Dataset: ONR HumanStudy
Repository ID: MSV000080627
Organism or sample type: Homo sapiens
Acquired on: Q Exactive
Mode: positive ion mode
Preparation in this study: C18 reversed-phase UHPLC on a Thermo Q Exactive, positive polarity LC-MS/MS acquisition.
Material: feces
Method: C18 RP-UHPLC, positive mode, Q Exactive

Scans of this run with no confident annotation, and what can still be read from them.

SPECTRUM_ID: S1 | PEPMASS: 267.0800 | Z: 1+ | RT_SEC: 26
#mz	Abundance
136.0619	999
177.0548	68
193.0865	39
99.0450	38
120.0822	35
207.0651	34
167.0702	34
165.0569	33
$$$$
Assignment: Candidate ion formulas, none certain: C12H15N2O3S+ (score 0.62, explains 84%). The first would be C12H14N2O3S as [M+H]+.

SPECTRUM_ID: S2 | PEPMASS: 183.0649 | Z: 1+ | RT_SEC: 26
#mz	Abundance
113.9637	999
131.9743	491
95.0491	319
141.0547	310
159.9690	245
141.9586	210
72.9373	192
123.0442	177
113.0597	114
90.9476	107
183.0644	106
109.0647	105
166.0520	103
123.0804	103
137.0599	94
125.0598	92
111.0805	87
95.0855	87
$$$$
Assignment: Likely formula C9H10O4 ([M+H]+, ion C9H11O4+). Much of the strong signal is not assigned to this ion.

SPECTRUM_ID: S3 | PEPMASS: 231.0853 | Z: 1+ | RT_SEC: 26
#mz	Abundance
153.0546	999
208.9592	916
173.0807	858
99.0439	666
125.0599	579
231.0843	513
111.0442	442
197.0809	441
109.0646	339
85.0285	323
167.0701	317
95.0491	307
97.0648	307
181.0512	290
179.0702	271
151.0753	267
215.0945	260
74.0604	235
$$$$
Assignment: Precursor loses CH2O2 + H2O to 167.0701, C5H8O4 to 99.0439, C6H10O4 to 85.0285. Fragments with one fitting formula: 85.0285 C4H5O2+, 74.0604 C3H8NO+.

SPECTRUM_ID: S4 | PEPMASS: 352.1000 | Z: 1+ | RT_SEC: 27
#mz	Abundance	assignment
190.0498	999	C10H8NO3+
220.1226	231
162.0547	197	C9H8NO2+
191.0532	144
85.0292	69	C4H5O2+
84.0815	53	C5H10N+
120.0823	42
97.0294	40
127.0405	39
99.0445	31
$$$$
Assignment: Likely formula C16H17NO8 ([M+H]+, ion C16H18NO8+). A better scan would help confirm this.

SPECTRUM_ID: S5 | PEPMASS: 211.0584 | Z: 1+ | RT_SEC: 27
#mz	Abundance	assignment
167.0702	999	C9H11O3+ loss of CO2
126.0550	667
211.0582	659	C10H11O5+ (precursor)
87.0440	517	C4H7O2+
149.0597	357	C9H9O2+ loss of CH2O3
181.0857	275
137.0597	274	C8H9O2+ loss of C2H2O3
153.0545	215	C8H9O3+ loss of C2H2O2
121.0648	156	C8H9O+ loss of C2H2O4
125.0598	140	C7H9O2+ loss of C3H2O3
165.0536	130	C9H9O3+ loss of CH2O2
193.9301	128
168.0747	121
95.0490	112	C6H7O+
151.0753	107
194.0844	107
123.0442	105	C7H7O2+ loss of C3H4O3
129.0182	102	C5H5O4+ loss of C5H6O
$$$$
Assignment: Best ion formula, uncertain: C10H11O5+. The call may need more than this one scan.

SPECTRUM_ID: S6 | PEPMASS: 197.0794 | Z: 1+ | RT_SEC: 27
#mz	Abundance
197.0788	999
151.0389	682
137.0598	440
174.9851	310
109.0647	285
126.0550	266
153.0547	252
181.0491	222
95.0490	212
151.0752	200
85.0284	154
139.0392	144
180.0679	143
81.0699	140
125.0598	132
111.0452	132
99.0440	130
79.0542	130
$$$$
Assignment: Ion formula C8H14NaO4+; adduct and structure open. Another ion of the same compound would help confirm this.

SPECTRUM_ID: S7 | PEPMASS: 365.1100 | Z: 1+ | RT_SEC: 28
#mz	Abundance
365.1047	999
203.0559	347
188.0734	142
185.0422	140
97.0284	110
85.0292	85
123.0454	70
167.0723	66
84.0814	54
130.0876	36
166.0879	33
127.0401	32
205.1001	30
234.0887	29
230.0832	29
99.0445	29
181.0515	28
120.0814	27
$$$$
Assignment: Candidate ion formulas, none certain: C18H16F3N2O3+ (score 0.12, explains 96%). Precursor loses C6H10O5 to 203.0559. Fragments with one fitting formula: 130.0876 C6H12NO2+, 120.0814 C8H10N+, 85.0292 C4H5O2+, 84.0814 C5H10N+.

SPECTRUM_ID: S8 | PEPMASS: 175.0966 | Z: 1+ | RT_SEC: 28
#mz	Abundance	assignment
139.0755	999	C8H11O2+ loss of 2 H2O
115.0754	997	C6H11O2+ loss of C2H4O2
97.0647	863	C6H9O+ loss of C2H6O3
111.0804	744	C7H11O+ loss of CH2O2 + H2O
128.9508	468
157.0858	459	C8H13O3+ loss of H2O
146.9613	372
129.0546	338	C6H9O3+ loss of C2H6O
101.0596	295	C5H9O2+ loss of C3H6O2
85.0284	290	C4H5O2+ loss of C4H10O2
69.0701	287	C5H9+
129.0910	286	C7H13O2+ loss of CH2O2
135.9453	199
125.0026	192
83.0855	191	C6H11+ loss of C2H4O4
153.9559	157
69.0337	152	C4H5O+
99.0439	150	C5H7O2+ loss of C3H8O2
$$$$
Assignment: Likely formula C8H14O4 ([M+H]+, ion C8H15O4+).

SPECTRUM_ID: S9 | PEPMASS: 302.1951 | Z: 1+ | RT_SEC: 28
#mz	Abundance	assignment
302.1950	999	C15H28NO5+ (precursor)
202.1074	763	C9H16NO4+
162.0758	223	C6H12NO4+
102.0913	209	C5H12NO+
145.0497	173	C6H9O4+
151.0391	146	C8H7O3+
203.1105	104
123.1168	89	C9H15+
85.0649	72	C5H9O+
84.0808	70	C5H10N+
123.0441	60	C7H7O2+
99.0440	58	C5H7O2+
169.0515	39
85.0292	39	C4H5O2+
147.0457	39
81.0706	36	C6H9+
137.0617	35
141.0564	29
$$$$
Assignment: Best ion formula, uncertain: C15H28NO5+.
Candidates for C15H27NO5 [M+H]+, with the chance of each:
- CC1(C)CC(O)CC(C)(C)N1CCOC(=O)CCC(=O)O: 22%
- CC1(C)CC(O)CC(C)(C)N1CCOC(=O)CCOC=O: 8%
- something else: 70%

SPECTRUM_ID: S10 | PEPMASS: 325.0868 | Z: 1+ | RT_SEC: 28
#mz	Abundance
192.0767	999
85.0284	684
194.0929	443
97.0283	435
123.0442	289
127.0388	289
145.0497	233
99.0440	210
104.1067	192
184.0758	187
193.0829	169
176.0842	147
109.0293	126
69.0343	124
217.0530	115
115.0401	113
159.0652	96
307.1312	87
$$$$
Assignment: Fragments with one fitting formula: 109.0293 C6H5O2+, 104.1067 C5H14NO+, 85.0284 C4H5O2+.

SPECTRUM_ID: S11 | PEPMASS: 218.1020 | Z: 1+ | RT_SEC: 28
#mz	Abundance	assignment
172.9527	999
60.0448	690	C2H6NO+
132.1020	637	C6H14NO2+ loss of C3H2O3
200.1645	532
86.0964	416	C5H12N+
173.1283	371
190.9642	364
156.1383	308
167.0702	306
155.0701	296	C8H11O3+ loss of CH5NO2
99.0440	292	C5H7O2+
185.0809	280
183.0654	276	C9H11O4+ loss of H2O + NH3
137.0598	256	C8H9O2+ loss of CH7NO3
194.9437	250
154.9417	247
201.0783	233
95.0490	221	C6H7O+
$$$$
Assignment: Likely formula C9H15NO5 ([M+H]+, ion C9H16NO5+). A better scan would help confirm this.

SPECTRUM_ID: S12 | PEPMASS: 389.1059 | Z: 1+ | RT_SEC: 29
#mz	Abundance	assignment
149.0234	999	C8H5O3+
389.1046	982	C14H22NaO11+ (precursor)
329.0847	282	C12H18NaO9+ loss of C2H4O2
258.0978	194
71.0856	153	C5H11+
167.0337	151	C8H7O4+
57.0707	101	C4H9+
329.1237	65
85.0289	63	C4H5O2+
70.0657	57
84.0812	38
166.0877	36
116.0715	33
$$$$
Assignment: Likely formula C14H22O11 ([M+Na]+, ion C14H22NaO11+). Another ion of the same compound would help confirm this.

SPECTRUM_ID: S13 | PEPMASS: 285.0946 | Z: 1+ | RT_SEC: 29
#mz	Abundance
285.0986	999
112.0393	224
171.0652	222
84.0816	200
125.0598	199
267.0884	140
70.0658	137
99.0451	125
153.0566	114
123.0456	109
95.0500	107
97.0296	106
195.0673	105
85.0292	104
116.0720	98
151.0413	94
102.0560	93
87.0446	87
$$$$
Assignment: Fragments with one fitting formula: 116.0720 C5H10NO2+, 112.0393 C5H6NO2+, 102.0560 C4H8NO2+, 99.0451 C5H7O2+, 97.0296 C5H5O2+, 95.0500 C6H7O+, 87.0446 C4H7O2+, 85.0292 C4H5O2+, 84.0816 C5H10N+, 70.0658 C4H8N+.

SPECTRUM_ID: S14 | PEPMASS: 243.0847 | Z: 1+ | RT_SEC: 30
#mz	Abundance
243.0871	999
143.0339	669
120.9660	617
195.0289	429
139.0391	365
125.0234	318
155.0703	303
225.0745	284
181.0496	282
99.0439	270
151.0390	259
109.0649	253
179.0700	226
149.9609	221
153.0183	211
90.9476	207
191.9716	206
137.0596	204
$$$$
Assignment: Precursor loses H2O to 225.0745, CH2O2 + H2O to 179.0700.

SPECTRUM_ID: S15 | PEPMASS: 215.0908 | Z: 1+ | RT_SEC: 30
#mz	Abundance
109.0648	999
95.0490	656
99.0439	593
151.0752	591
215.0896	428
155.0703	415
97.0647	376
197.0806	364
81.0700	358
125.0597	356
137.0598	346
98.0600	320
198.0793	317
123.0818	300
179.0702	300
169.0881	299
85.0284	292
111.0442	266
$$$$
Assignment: Precursor loses H2O to 197.0806, 2 H2O to 179.0702, C2H4O2 to 155.0703, CH2O2 + H2O to 151.0752. Fragments with one fitting formula: 85.0284 C4H5O2+, 81.0700 C6H9+.
